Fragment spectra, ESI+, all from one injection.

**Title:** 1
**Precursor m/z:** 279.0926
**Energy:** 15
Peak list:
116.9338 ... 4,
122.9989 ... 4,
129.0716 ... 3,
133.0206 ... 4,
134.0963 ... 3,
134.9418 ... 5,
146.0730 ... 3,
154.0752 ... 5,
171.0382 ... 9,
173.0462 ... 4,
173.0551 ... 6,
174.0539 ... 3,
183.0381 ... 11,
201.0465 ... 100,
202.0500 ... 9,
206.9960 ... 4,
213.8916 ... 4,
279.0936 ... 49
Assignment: Tentatively Triphenylphosphine oxide, O=P(c1ccccc1)(c1ccccc1)c1ccccc1 (C18H15OP, [M+H]+). Likely class: Benzene and substituted derivatives. A better scan would help confirm this. RT 17.3 min.
Ranked candidates for C18H15OP [M+H]+: Triphenylphosphine oxide, O=P(c1ccccc1)(c1ccccc1)c1ccccc1, p=0.54; none of these, p=0.46
Fragment ions: 122.9989 C6H4OP+ loss of C12H12; 201.0465 C12H10OP+ loss of C6H6; 279.0936 precursor

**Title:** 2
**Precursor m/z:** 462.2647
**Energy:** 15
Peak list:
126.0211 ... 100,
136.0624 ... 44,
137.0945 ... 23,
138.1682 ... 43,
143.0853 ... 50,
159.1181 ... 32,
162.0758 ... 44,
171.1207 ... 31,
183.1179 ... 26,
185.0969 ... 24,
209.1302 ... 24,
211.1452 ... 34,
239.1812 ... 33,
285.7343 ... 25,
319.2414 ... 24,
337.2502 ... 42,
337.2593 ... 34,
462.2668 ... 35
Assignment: By mass alone: 143.0853 C11H11+. No formula scored well. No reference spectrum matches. RT 16.7 min.

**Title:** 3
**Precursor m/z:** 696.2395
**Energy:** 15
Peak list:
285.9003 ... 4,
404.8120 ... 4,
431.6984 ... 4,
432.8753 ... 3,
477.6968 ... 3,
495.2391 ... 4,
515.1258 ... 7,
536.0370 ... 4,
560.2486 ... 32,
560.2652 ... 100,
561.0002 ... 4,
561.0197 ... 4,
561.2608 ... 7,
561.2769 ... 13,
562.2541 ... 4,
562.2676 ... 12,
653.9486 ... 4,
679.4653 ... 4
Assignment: Candidate ion formulas, none certain: C32H43NO14P+ 0.33. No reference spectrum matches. The spectrum may be mixed. RT 17.6 min.

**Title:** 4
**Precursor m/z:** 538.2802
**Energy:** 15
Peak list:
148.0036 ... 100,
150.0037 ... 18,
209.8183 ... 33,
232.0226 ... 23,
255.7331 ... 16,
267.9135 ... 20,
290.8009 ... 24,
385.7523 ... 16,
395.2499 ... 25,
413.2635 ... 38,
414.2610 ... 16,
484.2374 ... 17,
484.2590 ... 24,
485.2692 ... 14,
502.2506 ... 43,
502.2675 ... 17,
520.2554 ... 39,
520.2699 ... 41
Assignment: Best ion formula, uncertain: C26H45NNaO7S+. Much of the strong signal is not assigned to this ion. RT 16.6 min.

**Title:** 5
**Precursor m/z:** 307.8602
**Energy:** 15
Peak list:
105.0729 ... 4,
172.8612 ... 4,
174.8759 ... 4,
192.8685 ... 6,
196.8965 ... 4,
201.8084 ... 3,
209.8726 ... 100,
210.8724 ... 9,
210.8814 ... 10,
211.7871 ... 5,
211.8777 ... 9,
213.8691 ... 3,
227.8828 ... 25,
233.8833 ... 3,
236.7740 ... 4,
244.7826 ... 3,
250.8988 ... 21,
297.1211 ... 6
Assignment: Likely inorganic or metal-containing ion. RT 16.7 min.

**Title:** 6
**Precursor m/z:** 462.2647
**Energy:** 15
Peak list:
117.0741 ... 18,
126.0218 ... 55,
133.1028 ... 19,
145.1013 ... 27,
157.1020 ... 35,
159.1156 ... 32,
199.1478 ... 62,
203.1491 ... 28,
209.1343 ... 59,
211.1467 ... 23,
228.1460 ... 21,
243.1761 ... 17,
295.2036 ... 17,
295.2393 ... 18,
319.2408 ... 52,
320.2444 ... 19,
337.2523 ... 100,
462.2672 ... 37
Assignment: Best ion formula, uncertain: C26H40NO4S+. A better scan would help confirm this. RT 16.5 min.

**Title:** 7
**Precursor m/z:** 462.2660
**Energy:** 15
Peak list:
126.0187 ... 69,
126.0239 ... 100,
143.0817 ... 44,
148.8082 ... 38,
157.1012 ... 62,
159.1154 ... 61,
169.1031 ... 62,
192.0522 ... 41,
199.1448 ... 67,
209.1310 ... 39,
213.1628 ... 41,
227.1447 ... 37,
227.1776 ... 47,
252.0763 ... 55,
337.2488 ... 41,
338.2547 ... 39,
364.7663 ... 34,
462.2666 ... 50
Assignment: By mass alone: 157.1012 C12H13+, 143.0817 C6H11N2O2+, 126.0187 C5H4NO3+. No formula scored well. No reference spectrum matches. RT 17.5 min.

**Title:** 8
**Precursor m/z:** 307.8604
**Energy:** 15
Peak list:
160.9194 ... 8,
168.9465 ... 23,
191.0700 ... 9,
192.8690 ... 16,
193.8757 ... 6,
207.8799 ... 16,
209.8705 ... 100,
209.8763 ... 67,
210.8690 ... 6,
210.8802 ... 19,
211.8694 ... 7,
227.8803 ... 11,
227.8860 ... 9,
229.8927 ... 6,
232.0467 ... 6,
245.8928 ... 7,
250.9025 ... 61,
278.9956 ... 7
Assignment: Likely inorganic or metal-containing ion. A better scan would help confirm this. RT 17.0 min.

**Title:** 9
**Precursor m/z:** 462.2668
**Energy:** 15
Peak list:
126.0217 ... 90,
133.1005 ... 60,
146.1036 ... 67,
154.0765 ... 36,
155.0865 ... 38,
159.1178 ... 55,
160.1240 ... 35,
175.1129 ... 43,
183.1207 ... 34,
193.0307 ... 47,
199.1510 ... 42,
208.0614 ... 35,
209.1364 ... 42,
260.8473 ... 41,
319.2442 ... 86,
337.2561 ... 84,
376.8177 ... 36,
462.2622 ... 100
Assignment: By mass alone: 159.1178 C12H15+, 155.0865 C12H11+. No formula scored well. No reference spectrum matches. RT 17.3 min.

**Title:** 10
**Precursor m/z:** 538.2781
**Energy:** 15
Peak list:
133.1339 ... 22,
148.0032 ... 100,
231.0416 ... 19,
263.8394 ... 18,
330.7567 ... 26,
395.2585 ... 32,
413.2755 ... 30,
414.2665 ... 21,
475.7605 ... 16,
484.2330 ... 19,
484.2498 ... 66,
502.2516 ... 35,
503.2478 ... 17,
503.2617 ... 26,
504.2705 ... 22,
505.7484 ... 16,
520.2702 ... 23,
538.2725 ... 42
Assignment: Tentatively Taurocholic acid, CC(CCC(=O)NCCS(=O)(=O)O)C1CCC2C3C(O)CC4CC(O)CCC4(C)C3CC(O)C12C or a related isomer (C26H45NO7S, [M+Na]+). Likely class: Steroids and steroid derivatives. RT 17.1 min.
Fragment ions: 484.2330 C22H39NNaO7S+ loss of C4H6; 520.2702 C26H43NNaO6S+ loss of H2O

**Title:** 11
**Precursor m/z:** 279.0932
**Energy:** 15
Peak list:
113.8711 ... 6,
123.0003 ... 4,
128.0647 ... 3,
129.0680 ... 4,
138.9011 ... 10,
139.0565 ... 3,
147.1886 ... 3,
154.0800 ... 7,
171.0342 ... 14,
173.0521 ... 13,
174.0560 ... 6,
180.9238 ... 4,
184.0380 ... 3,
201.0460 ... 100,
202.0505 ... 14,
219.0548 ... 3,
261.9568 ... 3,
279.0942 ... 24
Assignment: [M+H]+ of C18H15OP, probably Triphenylphosphine oxide, O=P(c1ccccc1)(c1ccccc1)c1ccccc1. Likely class: Benzene and substituted derivatives. A better scan would help confirm this. RT 16.5 min.
Ranked candidates for C18H15OP [M+H]+: Triphenylphosphine oxide, O=P(c1ccccc1)(c1ccccc1)c1ccccc1, p=0.78; none of these, p=0.22
Fragment ions: 201.0460 C12H10OP+ loss of C6H6; 279.0942 precursor

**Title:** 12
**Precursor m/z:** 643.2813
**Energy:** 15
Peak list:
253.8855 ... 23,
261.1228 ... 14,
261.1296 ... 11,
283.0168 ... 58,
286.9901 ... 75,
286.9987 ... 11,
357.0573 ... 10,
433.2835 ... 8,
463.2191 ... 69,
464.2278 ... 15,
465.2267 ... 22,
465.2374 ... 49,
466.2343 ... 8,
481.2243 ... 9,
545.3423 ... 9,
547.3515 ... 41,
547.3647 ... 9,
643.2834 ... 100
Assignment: Ion formula C29H49NaO12P+; adduct and structure open. A better scan would help confirm this. RT 15.9 min.

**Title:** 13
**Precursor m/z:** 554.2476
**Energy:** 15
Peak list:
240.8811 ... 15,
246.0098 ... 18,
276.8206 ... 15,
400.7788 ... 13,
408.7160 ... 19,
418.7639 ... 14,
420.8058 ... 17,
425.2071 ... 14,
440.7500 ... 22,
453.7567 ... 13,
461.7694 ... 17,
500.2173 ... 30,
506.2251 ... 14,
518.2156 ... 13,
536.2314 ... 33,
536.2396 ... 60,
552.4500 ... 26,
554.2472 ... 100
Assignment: Losses from the precursor: H2O to 536.2396. No formula scored well. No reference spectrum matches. The spectrum may be mixed. RT 17.3 min.

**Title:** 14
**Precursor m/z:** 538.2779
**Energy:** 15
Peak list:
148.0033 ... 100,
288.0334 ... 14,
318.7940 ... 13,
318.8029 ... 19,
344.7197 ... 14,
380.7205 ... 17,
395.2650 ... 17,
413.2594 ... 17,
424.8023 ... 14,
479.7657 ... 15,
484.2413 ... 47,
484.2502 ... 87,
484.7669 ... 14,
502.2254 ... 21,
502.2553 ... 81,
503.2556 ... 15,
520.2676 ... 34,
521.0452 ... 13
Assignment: Ion formula C26H45NNaO7S+; adduct and structure open. RT 16.9 min.

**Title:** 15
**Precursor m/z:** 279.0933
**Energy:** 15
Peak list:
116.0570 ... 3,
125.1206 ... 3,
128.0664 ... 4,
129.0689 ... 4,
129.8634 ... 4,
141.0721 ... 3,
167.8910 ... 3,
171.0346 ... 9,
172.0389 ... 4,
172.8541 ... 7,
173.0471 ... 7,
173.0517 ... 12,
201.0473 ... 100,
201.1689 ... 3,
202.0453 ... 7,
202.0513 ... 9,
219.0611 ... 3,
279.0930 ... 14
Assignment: Tentatively Triphenylphosphine oxide, O=P(c1ccccc1)(c1ccccc1)c1ccccc1 or a related isomer (C18H15OP, [M+H]+). RT 16.8 min.
Ranked candidates for C18H15OP [M+H]+: Triphenylphosphine oxide, O=P(c1ccccc1)(c1ccccc1)c1ccccc1, p=0.34; none of these, p=0.66
Fragment ions: 201.0473 C12H10OP+ loss of C6H6; 279.0930 precursor

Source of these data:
Instrument: Waters SYNAPT G2-S
